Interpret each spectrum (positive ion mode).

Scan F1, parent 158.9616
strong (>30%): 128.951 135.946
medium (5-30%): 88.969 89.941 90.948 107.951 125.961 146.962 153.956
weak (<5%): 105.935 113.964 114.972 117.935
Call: Likely inorganic or metal-containing ion. Confidence 0.80. Observed at 0.3 min.

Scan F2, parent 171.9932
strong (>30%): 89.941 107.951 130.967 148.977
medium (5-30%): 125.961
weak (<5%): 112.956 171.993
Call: Likely inorganic or metal-containing ion. Confidence 0.80. Observed at 0.3 min.

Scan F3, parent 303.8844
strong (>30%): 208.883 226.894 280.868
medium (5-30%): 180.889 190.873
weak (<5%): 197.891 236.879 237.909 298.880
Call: Likely inorganic or metal-containing ion. Confidence 0.80. Observed at 0.4 min.

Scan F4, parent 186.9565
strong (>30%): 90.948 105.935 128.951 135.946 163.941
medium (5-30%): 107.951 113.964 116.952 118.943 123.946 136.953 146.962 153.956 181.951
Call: Likely inorganic or metal-containing ion. Confidence 0.80. Observed at 0.4 min.

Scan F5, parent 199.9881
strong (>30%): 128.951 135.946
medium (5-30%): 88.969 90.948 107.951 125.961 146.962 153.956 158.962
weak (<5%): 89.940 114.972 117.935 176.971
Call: Likely inorganic or metal-containing ion. Confidence 0.80. Observed at 0.5 min.

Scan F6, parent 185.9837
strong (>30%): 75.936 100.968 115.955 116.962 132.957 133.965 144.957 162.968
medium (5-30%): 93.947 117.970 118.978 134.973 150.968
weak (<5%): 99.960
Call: Likely inorganic or metal-containing ion. Confidence 0.80. Observed at 0.5 min.

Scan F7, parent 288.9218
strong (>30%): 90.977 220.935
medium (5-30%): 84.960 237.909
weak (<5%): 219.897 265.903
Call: Likely inorganic or metal-containing ion. Confidence 0.80. Observed at 0.5 min.

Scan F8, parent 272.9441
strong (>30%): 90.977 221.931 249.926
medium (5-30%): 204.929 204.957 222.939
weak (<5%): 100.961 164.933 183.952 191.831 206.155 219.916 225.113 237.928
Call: Likely inorganic or metal-containing ion. Confidence 0.80. Observed at 0.5 min.

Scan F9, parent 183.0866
strong (>30%): 83.050 [C5H7O+ loss of CH8O5] 85.029 [C4H5O2+ loss of C2H10O4] 87.045 [C4H7O2+ loss of C2H8O4] 99.045 [C5H7O2+ loss of CH8O4] 111.045 [C6H7O2+ loss of H8O4] 113.964 129.055 [C6H9O3+ loss of 3 H2O] 147.065 [C6H11O4+ loss of 2 H2O]
medium (5-30%): 81.034 [C5H5O+ loss of CH10O5] 103.040 [C4H7O3+ loss of C2H8O3] 117.055 [C5H9O3+ loss of CH6O3] 131.974 141.959 159.969
Call: [M+H]+ of C6H14O6; probably Mannitol, OCC(O)C(O)C(O)C(O)CO or a near isomer. Likely class: Organooxygen compounds. Confidence 0.72. Observed at 0.6 min.
Possible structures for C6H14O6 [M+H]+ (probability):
- Mannitol, OCC(O)C(O)C(O)C(O)CO (72%)
- something else (28%)

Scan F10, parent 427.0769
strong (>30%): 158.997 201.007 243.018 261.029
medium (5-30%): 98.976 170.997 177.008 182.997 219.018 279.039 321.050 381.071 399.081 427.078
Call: Likely metal adduct ion. Confidence 0.58. Observed at 0.6 min.

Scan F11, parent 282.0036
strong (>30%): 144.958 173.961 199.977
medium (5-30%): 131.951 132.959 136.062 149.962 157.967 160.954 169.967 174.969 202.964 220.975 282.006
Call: Likely inorganic or metal-containing ion. Confidence 0.80. Observed at 0.6 min.

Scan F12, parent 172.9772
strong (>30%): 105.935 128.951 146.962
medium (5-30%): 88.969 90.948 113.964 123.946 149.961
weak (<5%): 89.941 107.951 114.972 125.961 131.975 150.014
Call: Likely inorganic or metal-containing ion. Confidence 0.80. Observed at 0.6 min.

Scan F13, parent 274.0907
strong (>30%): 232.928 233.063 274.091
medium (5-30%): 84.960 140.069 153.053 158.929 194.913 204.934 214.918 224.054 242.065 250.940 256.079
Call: Best ion formula, uncertain: C9H17NNaO7+. A better scan would help confirm this. Observed at 0.7 min.

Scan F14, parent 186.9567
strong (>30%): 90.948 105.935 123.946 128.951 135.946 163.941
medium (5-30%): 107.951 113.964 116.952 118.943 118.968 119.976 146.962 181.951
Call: Likely inorganic or metal-containing ion. Confidence 0.80. Observed at 0.8 min.

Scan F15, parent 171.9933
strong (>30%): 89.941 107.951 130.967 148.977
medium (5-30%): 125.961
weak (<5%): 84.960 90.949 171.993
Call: Likely inorganic or metal-containing ion. Confidence 0.80. Observed at 1.0 min.

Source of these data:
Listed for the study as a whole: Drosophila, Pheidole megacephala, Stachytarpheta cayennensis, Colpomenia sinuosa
Mass spectrometer: Q Exactive
Method: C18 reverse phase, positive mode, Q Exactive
Latitude and longitude as deposited: 21.62 N, 158.01 W
Extract: methanol-water (7:3)
Dataset: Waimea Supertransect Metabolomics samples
